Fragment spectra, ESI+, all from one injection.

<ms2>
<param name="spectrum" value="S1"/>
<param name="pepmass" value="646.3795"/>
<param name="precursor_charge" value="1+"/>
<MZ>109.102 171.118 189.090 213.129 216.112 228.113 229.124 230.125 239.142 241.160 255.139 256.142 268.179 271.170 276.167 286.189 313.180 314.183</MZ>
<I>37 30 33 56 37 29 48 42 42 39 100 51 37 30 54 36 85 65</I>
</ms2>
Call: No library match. No formula scored well. Fragments with one fitting formula: 109.102 C8H13+. Retention time: 740 s.

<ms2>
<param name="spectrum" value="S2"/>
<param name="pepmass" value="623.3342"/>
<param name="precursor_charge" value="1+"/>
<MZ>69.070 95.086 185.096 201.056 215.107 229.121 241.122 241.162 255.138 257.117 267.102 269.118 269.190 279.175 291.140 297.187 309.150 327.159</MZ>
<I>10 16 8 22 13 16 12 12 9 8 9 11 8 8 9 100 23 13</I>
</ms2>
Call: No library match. No formula scored well. Fragments with one fitting formula: 69.070 C5H9+. Retention time: 740 s.

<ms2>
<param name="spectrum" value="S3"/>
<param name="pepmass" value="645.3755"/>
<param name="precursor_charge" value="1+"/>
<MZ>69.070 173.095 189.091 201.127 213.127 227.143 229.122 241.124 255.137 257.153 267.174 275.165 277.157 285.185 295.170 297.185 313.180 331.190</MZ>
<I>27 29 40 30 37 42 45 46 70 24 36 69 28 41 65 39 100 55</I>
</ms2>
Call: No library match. Formula candidates: C40H53O7+ (91% of fragment height). The first would be C40H52O7 as [M+H]+. If C40H53O7+: fragment formulas: 331.190 C20H27O4+, 313.180 C20H25O3+, 297.185 C20H25O2+, 295.170 C20H23O2+, 285.185 C19H25O2+, 275.165 C17H23O3+, 267.174 C19H23O+, 257.153 C17H21O2+, 255.137 C17H19O2+, 229.122 C15H17O2+, 227.143 C16H19O+, 213.127 C15H17O+, 201.127 C14H17O+, 189.091 C12H13O2+, 173.095 C12H13O+, 69.070 C5H9+. Retention time: 741 s.

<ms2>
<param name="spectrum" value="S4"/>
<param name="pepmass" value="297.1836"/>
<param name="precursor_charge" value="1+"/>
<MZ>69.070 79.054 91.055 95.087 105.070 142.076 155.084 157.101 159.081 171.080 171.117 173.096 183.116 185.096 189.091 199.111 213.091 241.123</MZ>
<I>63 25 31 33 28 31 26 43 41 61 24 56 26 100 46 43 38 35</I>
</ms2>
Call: Ion formula probably C20H25O2+. (p = 0.88). Retention time: 741 s.
Fragment ions: m/z 69.070 C5H9+; m/z 79.054 C6H7+; m/z 105.070 C8H9+; m/z 157.101 C12H13+; m/z 159.081 C11H11O+; m/z 171.080 C12H11O+; m/z 171.117 C13H15+; m/z 173.096 C12H13O+; m/z 185.096 C13H13O+; m/z 189.091 C12H13O2+; m/z 213.091 C14H13O2+; m/z 241.123 C16H17O2+

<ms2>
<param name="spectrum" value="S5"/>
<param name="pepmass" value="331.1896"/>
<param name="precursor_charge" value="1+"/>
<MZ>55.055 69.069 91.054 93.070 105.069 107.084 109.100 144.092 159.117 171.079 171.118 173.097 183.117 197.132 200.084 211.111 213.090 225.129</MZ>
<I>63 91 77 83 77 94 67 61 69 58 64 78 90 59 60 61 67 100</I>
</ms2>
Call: Ion formula probably C20H27O4+. (p = 0.81). Retention time: 741 s.
Fragment ions: m/z 55.055 C4H7+; m/z 69.069 C5H9+; m/z 91.054 C7H7+; m/z 93.070 C7H9+; m/z 105.069 C8H9+; m/z 109.100 C8H13+; m/z 159.117 C12H15+; m/z 173.097 C12H13O+; m/z 183.117 C14H15+; m/z 197.132 C15H17+

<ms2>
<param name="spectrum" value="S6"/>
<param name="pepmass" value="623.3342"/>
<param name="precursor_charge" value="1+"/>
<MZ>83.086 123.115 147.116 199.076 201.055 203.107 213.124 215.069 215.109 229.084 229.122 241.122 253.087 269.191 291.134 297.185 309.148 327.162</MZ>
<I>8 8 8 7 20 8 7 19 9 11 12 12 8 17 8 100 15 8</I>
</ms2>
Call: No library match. No formula scored well. Fragments with one fitting formula: 83.086 C6H11+. Retention time: 742 s.

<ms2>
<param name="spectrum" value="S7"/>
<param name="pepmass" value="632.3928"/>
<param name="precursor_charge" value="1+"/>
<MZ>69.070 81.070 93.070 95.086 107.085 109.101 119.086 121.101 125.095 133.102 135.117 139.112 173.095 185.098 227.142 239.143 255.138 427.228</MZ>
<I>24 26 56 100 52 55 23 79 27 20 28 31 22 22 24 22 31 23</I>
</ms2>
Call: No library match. No formula scored well. Fragments with one fitting formula: 139.112 C9H15O+, 135.117 C10H15+, 121.101 C9H13+, 119.086 C9H11+, 109.101 C8H13+, 107.085 C8H11+, 95.086 C7H11+, 93.070 C7H9+, 81.070 C6H9+, 69.070 C5H9+. Retention time: 742 s.

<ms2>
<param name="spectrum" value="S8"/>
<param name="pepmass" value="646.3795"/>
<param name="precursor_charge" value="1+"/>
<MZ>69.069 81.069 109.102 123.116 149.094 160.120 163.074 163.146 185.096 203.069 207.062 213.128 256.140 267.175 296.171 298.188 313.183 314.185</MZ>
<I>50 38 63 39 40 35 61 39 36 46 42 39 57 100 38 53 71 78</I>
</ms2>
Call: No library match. No formula scored well. Fragments with one fitting formula: 123.116 C9H15+, 109.102 C8H13+. Retention time: 742 s.

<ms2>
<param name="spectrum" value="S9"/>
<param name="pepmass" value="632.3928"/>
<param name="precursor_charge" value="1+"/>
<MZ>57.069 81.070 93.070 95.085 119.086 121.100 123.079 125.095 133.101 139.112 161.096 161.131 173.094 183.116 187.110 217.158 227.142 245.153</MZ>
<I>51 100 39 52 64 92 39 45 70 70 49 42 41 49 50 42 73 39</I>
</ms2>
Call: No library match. No formula scored well. Fragments with one fitting formula: 139.112 C9H15O+, 133.101 C10H13+, 119.086 C9H11+, 93.070 C7H9+, 81.070 C6H9+, 57.069 C4H9+. Retention time: 742 s.

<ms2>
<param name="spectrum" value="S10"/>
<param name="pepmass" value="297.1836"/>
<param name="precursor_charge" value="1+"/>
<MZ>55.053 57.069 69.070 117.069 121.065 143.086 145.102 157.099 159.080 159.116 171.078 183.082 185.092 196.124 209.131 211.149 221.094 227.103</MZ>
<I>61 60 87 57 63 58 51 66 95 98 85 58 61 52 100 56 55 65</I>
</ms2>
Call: Ion formula probably C20H25O2+. Retention time: 743 s.

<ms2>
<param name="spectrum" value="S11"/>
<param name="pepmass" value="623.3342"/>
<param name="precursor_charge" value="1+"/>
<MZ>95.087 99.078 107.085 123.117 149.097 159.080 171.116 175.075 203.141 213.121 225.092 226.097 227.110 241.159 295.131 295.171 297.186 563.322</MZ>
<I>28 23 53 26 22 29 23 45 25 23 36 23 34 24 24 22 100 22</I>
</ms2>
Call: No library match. No formula scored well. Fragments with one fitting formula: 123.117 C9H15+. Retention time: 744 s.

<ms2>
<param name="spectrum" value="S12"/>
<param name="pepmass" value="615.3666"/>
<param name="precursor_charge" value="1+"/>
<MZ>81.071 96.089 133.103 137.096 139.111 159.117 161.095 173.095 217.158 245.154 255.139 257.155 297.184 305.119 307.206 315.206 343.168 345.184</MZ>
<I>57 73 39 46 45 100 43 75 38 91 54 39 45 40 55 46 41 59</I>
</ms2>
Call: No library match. No formula scored well. Fragments with one fitting formula: 159.117 C12H15+, 81.071 C6H9+. Retention time: 744 s.

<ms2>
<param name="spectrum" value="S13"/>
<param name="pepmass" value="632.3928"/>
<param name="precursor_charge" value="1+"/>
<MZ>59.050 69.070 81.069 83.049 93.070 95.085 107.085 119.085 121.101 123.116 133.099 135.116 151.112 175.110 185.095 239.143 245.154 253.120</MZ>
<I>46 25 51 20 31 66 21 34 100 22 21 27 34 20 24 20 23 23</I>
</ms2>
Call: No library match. No formula scored well. Fragments with one fitting formula: 135.116 C10H15+, 123.116 C9H15+, 121.101 C9H13+, 119.085 C9H11+, 107.085 C8H11+, 95.085 C7H11+, 93.070 C7H9+, 81.069 C6H9+, 69.070 C5H9+, 59.050 C3H7O+. Retention time: 745 s.

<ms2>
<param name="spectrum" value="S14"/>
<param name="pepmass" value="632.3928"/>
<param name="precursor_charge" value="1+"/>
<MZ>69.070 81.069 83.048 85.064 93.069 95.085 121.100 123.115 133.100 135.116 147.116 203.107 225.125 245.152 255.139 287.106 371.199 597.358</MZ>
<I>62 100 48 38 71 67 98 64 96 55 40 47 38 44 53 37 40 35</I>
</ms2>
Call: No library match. No formula scored well. Neutral losses: H2O + NH3 to 597.358. Fragments with one fitting formula: 147.116 C11H15+, 135.116 C10H15+, 69.070 C5H9+. Retention time: 746 s.

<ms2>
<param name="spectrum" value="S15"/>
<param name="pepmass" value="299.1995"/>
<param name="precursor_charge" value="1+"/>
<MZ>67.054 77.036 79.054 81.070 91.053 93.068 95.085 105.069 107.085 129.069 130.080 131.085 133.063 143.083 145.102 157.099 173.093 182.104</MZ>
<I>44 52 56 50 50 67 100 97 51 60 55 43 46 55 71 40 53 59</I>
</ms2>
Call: Ion formula C20H27O2+; adduct and structure open. Retention time: 746 s.

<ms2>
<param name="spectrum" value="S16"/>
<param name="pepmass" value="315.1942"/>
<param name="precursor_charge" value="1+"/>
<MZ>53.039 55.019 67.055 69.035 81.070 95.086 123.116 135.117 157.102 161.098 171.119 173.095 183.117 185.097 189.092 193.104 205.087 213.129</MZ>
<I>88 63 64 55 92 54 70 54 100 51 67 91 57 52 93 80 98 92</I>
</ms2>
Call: Ion formula C20H27O3+; adduct and structure open. Retention time: 747 s.

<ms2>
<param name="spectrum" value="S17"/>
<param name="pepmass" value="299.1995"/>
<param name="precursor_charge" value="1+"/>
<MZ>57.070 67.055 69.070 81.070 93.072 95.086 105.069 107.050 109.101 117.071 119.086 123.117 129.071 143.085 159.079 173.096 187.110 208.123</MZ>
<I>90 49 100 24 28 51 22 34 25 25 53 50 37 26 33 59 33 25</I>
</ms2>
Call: Ion formula probably C20H27O2+. (p = 0.50). Retention time: 747 s.
Fragment ions: m/z 57.070 C4H9+; m/z 67.055 C5H7+; m/z 69.070 C5H9+; m/z 81.070 C6H9+; m/z 95.086 C7H11+; m/z 105.069 C8H9+; m/z 107.050 C7H7O+; m/z 109.101 C8H13+; m/z 117.071 C9H9+; m/z 119.086 C9H11+; m/z 123.117 C9H15+; m/z 129.071 C10H9+; m/z 143.085 C11H11+; m/z 173.096 C12H13O+

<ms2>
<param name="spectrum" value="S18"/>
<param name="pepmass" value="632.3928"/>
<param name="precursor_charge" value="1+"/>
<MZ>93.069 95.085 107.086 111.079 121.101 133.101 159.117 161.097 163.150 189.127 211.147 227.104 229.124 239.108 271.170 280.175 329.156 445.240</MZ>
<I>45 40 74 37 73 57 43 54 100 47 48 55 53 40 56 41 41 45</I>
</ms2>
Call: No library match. No formula scored well. Fragments with one fitting formula: 159.117 C12H15+, 133.101 C10H13+, 121.101 C9H13+, 107.086 C8H11+, 95.085 C7H11+, 93.069 C7H9+. Retention time: 748 s.

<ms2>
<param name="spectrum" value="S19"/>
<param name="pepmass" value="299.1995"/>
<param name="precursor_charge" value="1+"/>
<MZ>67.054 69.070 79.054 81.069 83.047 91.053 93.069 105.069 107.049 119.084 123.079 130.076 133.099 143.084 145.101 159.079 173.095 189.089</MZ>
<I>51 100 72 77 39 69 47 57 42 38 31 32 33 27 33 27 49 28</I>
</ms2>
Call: Ion formula C20H27O2+; adduct and structure open. A better scan would help confirm this. (p = 0.96). Retention time: 750 s.
Fragment ions: m/z 67.054 C5H7+; m/z 69.070 C5H9+; m/z 79.054 C6H7+; m/z 81.069 C6H9+; m/z 93.069 C7H9+; m/z 105.069 C8H9+; m/z 107.049 C7H7O+; m/z 145.101 C11H13+; m/z 173.095 C12H13O+

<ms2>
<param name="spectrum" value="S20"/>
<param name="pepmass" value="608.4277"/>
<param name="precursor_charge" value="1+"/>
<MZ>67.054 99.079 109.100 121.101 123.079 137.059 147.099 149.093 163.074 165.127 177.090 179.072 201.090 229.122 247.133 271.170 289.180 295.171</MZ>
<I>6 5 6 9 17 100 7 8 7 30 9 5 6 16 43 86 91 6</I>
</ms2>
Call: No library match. No formula scored well. Fragments with one fitting formula: 121.101 C9H13+, 67.054 C5H7+. Retention time: 750 s.

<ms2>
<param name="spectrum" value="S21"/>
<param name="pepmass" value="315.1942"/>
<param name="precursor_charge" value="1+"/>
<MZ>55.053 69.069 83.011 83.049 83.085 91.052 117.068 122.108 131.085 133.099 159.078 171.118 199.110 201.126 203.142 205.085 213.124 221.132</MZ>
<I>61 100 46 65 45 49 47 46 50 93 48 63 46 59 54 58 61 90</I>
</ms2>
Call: Ion formula C20H27O3+; adduct and structure open. Retention time: 750 s.

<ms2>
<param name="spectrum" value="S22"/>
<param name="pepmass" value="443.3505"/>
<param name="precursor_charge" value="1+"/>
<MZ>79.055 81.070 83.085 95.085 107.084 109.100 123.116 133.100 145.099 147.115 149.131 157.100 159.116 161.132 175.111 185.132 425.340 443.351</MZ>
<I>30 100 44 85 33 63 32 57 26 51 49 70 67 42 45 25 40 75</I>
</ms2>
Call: Ion formula C29H47O3+; adduct and structure open. A better scan would help confirm this. (p = 0.98). Retention time: 751 s.
Fragment ions: m/z 79.055 C6H7+; m/z 81.070 C6H9+; m/z 83.085 C6H11+; m/z 95.085 C7H11+; m/z 109.100 C8H13+; m/z 123.116 C9H15+; m/z 133.100 C10H13+; m/z 159.116 C12H15+; m/z 161.132 C12H17+; m/z 175.111 C12H15O+; m/z 185.132 C14H17+; m/z 425.340 C29H45O2+; m/z 443.351 C29H47O3+ (precursor)

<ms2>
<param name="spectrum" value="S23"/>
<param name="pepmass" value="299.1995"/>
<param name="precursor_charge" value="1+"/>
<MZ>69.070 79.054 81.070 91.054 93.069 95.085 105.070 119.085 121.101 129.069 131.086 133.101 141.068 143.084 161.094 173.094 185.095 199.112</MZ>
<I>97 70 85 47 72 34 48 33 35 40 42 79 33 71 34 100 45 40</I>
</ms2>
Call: Ion formula C20H27O2+; adduct and structure open. (p = 0.98). Retention time: 752 s.
Fragment ions: m/z 69.070 C5H9+; m/z 79.054 C6H7+; m/z 81.070 C6H9+; m/z 91.054 C7H7+; m/z 93.069 C7H9+; m/z 95.085 C7H11+; m/z 105.070 C8H9+; m/z 119.085 C9H11+; m/z 121.101 C9H13+; m/z 129.069 C10H9+; m/z 131.086 C10H11+; m/z 133.101 C10H13+; m/z 199.112 C14H15O+

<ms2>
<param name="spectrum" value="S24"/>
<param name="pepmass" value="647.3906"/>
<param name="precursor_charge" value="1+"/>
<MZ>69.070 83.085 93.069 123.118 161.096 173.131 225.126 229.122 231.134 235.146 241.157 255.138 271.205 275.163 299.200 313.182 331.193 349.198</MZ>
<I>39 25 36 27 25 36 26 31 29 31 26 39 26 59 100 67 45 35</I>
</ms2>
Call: Ion formula probably C40H55O7+. Another ion of the same compound would help confirm this. (p = 0.59). Retention time: 752 s.
Fragment ions: m/z 69.070 C5H9+; m/z 83.085 C6H11+; m/z 93.069 C7H9+; m/z 123.118 C9H15+; m/z 161.096 C11H13O+; m/z 229.122 C15H17O2+; m/z 255.138 C17H19O2+; m/z 271.205 C19H27O+; m/z 275.163 C17H23O3+; m/z 299.200 C20H27O2+

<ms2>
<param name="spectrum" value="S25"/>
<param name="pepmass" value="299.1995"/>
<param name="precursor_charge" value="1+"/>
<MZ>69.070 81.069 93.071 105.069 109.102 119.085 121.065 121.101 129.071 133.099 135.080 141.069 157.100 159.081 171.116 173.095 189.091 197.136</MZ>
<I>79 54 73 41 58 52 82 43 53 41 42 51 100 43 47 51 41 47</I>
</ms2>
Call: Ion formula C20H27O2+; adduct and structure open. (p = 0.98). Retention time: 753 s.
Chance of each structure: Norethindrone, C#CC1(O)CCC2C3CCC4=CC(=O)CCC4C3CCC21C as [M+H]+ 9%; 5,6-epoxyretinoate, CC(C=CC12OC1(C)CCCC2(C)C)=CC=CC(C)=CC(=O)O as [M+H-H2O]+ 5%; something else 86%
Fragment ions: m/z 69.070 C5H9+; m/z 81.069 C6H9+; m/z 93.071 C7H9+; m/z 109.102 C8H13+; m/z 119.085 C9H11+; m/z 121.065 C8H9O+; m/z 121.101 C9H13+; m/z 129.071 C10H9+; m/z 135.080 C9H11O+; m/z 159.081 C11H11O+; m/z 171.116 C13H15+; m/z 189.091 C12H13O2+

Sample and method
Source: Sandwithia guyanensis
MS platform: 6520 Quadrupole Time-of-Flight LC/MS
Preparation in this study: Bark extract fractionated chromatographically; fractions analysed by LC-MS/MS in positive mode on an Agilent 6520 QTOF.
Fraction: F9
Material: bark
Study: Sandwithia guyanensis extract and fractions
